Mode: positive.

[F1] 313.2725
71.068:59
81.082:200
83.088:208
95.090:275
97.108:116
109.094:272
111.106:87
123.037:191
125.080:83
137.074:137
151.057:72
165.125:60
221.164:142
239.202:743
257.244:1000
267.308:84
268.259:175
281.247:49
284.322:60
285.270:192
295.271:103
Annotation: Composition C19H37O3+; not identified further. This scan alone may not settle the call. Much of the strong signal is not assigned to this ion. Observed at 24.8 min.

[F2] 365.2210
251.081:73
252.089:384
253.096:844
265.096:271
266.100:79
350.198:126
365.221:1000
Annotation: [M+H]+ of C23H28N2O2; a weak lead is 1-(methylamino)-4-(octylamino)anthracene-9,10-dione, CCCCCCCCNc1ccc(NC)c2c1C(=O)c1ccccc1C2=O or something close to it. Observed at 24.5 min.
Annotated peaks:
- 365.221: C23H29N2O2+ precursor
- 350.198: C22H26N2O2+•
- 265.096: C16H13N2O2+ (loss of C7H16)
- 253.096: C15H13N2O2+ (loss of C8H16)
- 252.089: C15H12N2O2+•
- 251.081: C15H11N2O2+ (loss of C8H18)
Structure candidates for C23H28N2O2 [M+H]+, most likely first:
- 1-(methylamino)-4-(octylamino)anthracene-9,10-dione, CCCCCCCCNc1ccc(NC)c2c1C(=O)c1ccccc1C2=O 0.40
- 1-(2-ethylhexylamino)-4-(methylamino)anthracene-9,10-dione, CCCCC(CC)CNc1ccc(NC)c2c1C(=O)c1ccccc1C2=O 0.03
- other 0.57

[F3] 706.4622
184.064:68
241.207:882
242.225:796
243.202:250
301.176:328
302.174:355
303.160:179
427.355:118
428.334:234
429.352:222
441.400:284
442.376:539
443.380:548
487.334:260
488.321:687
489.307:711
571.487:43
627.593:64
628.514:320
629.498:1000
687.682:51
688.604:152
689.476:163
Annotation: Tentative composition C36H66NO12+. What was isolated is the M+2 isotope of that ion. Observed at 24.6 min.

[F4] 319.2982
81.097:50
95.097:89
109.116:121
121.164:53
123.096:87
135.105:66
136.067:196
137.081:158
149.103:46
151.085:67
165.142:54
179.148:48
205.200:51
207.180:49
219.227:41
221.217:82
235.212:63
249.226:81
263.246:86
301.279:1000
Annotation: Composition C22H39O+; not identified further. This scan alone may not settle the call. Much of the strong signal is not assigned to this ion. Observed at 24.2 min.

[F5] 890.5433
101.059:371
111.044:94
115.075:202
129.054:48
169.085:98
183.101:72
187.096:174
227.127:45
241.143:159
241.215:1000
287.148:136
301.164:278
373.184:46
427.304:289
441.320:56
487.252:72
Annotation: By mass alone: 115.075 C6H11O2+, 111.044 C6H7O2+, 101.059 C5H9O2+. No formula scored well. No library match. Observed at 24.7 min.

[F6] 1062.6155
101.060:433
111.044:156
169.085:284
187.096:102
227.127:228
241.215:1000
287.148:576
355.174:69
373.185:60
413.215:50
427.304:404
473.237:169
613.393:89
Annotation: By mass alone: 111.044 C6H7O2+, 101.060 C5H9O2+. No formula scored well. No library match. Observed at 24.5 min.

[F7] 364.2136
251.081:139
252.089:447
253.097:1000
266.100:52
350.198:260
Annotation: Candidate ion formulas, none certain: C17H34NO5S+ (score 0.68, explains 93%). The first would be C17H33NO5S as [M+H]+. Assuming C17H34NO5S+: main product ions: 350.198 C16H32NO5S+, 252.089 C9H18NO5S+. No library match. Observed at 24.6 min.

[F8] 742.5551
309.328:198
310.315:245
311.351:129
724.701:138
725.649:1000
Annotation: Tentative composition C38H78NO12+. What was isolated is the M+2 isotope of that ion. Observed at 24.2 min.

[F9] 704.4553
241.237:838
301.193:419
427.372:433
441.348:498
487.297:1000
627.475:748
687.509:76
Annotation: Tentative composition C36H66NO12+. This scan alone may not settle the call. Observed at 24.3 min.

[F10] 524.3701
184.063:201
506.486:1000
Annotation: Composition C26H55NO7P+; not identified further. This scan alone may not settle the call. Much of the strong signal is not assigned to this ion. Observed at 24.6 min.

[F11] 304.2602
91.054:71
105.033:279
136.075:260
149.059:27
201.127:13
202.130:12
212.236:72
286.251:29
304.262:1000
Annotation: Mass differences fit H2O to 286.251. By mass alone: 91.054 C7H7+. Candidate ion formulas, none certain: C18H35NNaO+ (score 0.10, explains 71%). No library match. Observed at 24.5 min.

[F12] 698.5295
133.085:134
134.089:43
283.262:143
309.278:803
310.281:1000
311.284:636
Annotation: Tentative composition C36H74NO11+. What was isolated is the M+2 isotope of that ion. Observed at 24.4 min.

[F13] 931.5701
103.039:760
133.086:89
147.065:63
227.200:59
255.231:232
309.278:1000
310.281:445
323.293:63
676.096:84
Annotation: By mass alone: 147.065 C6H11O4+, 133.086 C6H13O3+, 103.039 C4H7O3+. No formula scored well. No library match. Observed at 24.8 min.

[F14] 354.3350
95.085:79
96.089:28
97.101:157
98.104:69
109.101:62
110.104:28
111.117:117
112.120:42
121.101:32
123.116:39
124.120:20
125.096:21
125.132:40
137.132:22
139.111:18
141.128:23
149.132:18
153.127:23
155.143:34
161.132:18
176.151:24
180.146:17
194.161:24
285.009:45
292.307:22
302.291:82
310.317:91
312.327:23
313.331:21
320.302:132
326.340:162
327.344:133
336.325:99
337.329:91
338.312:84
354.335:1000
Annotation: Tentative composition C22H44NO2+. Another ion of the same compound would help confirm this. Observed at 24.2 min.

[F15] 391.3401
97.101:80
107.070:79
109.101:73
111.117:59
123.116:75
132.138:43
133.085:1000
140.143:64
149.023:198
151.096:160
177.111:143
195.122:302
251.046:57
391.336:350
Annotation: [M+H]+ of C22H46O5; a weak lead is 2-[2-[2-(2-tetradecoxyethoxy)ethoxy]ethoxy]ethanol, CCCCCCCCCCCCCCOCCOCCOCCOCCO or something close to it. Observed at 24.4 min.
Annotated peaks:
- 195.122: C8H19O5+ (loss of C14H28)
- 151.096: C6H15O4+
- 123.116: C9H15+
- 111.117: C8H15+
- 109.101: C8H13+
- 107.070: C4H11O3+
- 97.101: C7H13+
Structure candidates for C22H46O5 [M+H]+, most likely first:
- 2-[2-[2-(2-tetradecoxyethoxy)ethoxy]ethoxy]ethanol, CCCCCCCCCCCCCCOCCOCCOCCOCCO 0.21
- other 0.79

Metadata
Organism or sample type: Homo sapiens
Instrument: LTQ Orbitrap Velos
Time: 0 h
Material: primary lung fibroblasts
Treatment: icMERS-CoV infection
Method: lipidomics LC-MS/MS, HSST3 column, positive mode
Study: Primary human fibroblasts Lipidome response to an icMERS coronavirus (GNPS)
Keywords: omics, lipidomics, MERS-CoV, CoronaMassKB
